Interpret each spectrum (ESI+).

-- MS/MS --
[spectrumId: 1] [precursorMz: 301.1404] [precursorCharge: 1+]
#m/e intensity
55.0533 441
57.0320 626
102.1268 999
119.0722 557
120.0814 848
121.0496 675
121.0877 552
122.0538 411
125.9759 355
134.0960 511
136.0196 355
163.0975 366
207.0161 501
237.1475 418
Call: Low-mass fragments fit 163.0975 C8H11N4+, 134.0960 C9H12N+, 102.1268 C6H16N+. Elutes at 17.8 min.

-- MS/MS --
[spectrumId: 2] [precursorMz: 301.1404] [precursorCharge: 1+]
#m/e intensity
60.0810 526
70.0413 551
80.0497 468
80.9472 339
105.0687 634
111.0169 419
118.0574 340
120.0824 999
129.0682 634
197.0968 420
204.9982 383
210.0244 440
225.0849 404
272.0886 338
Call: Low-mass fragments fit 80.0497 C5H6N+, 60.0810 C3H10N+. Elutes at 17.8 min.

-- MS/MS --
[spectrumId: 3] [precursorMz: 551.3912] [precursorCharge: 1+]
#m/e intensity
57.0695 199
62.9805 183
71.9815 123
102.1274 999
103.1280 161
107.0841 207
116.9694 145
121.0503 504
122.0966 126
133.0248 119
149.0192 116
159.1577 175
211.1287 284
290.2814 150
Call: Low-mass fragments fit 122.0966 C8H12N+, 102.1274 C6H16N+, 57.0695 C4H9+. Elutes at 17.9 min.

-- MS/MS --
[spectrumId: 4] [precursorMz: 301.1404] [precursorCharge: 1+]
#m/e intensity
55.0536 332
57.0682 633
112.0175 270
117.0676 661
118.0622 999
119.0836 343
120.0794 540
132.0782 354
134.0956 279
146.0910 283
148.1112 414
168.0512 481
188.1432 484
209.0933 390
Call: Low-mass fragments fit 148.1112 C10H14N+, 134.0956 C9H12N+, 55.0536 C4H7+. Elutes at 17.9 min.

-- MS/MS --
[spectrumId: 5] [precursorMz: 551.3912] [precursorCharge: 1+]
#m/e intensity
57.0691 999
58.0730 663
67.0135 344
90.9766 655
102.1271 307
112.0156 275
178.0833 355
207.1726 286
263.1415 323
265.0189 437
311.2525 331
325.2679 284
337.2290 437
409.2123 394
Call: Low-mass fragments fit 102.1271 C6H16N+, 57.0691 C4H9+. Elutes at 18.0 min.

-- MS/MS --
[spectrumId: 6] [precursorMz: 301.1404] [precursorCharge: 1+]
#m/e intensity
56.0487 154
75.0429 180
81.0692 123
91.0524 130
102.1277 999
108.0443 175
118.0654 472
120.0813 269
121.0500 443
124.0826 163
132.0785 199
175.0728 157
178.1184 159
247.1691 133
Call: Best ion formula, uncertain: C14H17N6O2+. Estimated probability 0.54. Elutes at 18.0 min.
Assigned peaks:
  56.0487 C3H6N+
  81.0692 C6H9+
  108.0443 C6H6NO+
  118.0654 C8H8N+
  120.0813 C8H10N+
  121.0500 C5H5N4+
  175.0728 C7H7N6+

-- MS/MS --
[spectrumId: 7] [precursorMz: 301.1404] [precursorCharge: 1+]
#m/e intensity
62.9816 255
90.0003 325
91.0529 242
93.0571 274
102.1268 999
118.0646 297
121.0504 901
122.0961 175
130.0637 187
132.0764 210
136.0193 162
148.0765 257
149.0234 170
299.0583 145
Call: Best ion formula, uncertain: C16H22NaO4+. This scan alone may not settle the call. Much of the strong signal is not assigned to this ion. Elutes at 18.1 min.

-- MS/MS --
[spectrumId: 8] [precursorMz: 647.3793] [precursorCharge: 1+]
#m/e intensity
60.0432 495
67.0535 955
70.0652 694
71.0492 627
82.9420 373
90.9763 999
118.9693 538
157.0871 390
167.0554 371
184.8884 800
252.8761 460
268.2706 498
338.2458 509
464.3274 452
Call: Low-mass fragments fit 71.0492 C4H7O+, 70.0652 C4H8N+, 67.0535 C5H7+. Elutes at 18.2 min.

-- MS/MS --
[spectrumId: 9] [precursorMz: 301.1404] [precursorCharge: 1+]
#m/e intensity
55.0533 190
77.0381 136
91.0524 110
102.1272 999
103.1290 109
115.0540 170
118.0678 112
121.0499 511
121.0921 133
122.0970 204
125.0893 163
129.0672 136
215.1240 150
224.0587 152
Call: Best ion formula, uncertain: C16H22NaO4+. This scan alone may not settle the call. Much of the strong signal is not assigned to this ion. Elutes at 18.2 min.

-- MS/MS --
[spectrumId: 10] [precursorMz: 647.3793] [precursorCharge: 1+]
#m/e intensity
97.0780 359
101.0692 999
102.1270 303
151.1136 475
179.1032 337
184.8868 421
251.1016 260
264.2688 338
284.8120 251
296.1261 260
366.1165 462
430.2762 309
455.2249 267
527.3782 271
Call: Low-mass fragments fit 102.1270 C6H16N+. Elutes at 18.2 min.

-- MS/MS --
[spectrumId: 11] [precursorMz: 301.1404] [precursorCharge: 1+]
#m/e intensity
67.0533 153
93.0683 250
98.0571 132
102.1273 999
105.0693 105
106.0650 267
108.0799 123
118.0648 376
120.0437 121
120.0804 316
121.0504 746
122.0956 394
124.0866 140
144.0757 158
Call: Low-mass fragments fit 124.0866 C6H10N3+, 122.0956 C8H12N+, 120.0804 C8H10N+, 118.0648 C8H8N+, 108.0799 C7H10N+, 106.0650 C7H8N+, 105.0693 C8H9+, 102.1273 C6H16N+. Formula candidates: C14H17N6O2+, score 0.30. Elutes at 18.2 min.

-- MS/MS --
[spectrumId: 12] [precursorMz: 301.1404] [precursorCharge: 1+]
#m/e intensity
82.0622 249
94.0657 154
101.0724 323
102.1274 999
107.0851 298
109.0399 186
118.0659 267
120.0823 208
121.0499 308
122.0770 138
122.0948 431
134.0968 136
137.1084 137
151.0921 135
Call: Low-mass fragments fit 134.0968 C9H12N+, 109.0399 C5H5N2O+, 107.0851 C8H11+, 102.1274 C6H16N+, 94.0657 C6H8N+. Elutes at 18.3 min.

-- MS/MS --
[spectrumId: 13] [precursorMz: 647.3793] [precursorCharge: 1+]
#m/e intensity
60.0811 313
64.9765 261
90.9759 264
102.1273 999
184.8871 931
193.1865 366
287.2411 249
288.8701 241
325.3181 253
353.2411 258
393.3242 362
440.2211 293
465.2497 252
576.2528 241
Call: Low-mass fragments fit 102.1273 C6H16N+, 60.0811 C3H10N+. Elutes at 18.3 min.

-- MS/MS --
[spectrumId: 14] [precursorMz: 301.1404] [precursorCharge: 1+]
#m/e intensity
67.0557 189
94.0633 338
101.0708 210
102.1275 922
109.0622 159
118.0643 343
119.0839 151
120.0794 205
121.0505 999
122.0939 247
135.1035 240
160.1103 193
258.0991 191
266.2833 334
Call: Low-mass fragments fit 118.0643 C8H8N+, 102.1275 C6H16N+, 101.0708 C4H9N2O+. Elutes at 18.3 min.

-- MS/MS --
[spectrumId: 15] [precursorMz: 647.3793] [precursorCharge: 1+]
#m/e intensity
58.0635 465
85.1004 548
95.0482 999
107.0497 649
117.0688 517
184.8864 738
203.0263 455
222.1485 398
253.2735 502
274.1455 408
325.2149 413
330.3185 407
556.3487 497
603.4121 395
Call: Low-mass fragments fit 107.0497 C7H7O+, 85.1004 C6H13+. Elutes at 18.4 min.

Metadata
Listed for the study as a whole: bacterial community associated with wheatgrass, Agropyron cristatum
Instrument: Agilent iFunnel 6550 Q-ToF LC/MS System
Study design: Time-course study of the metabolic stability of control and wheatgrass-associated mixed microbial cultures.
Run details: material: mixed microbial culture
Study: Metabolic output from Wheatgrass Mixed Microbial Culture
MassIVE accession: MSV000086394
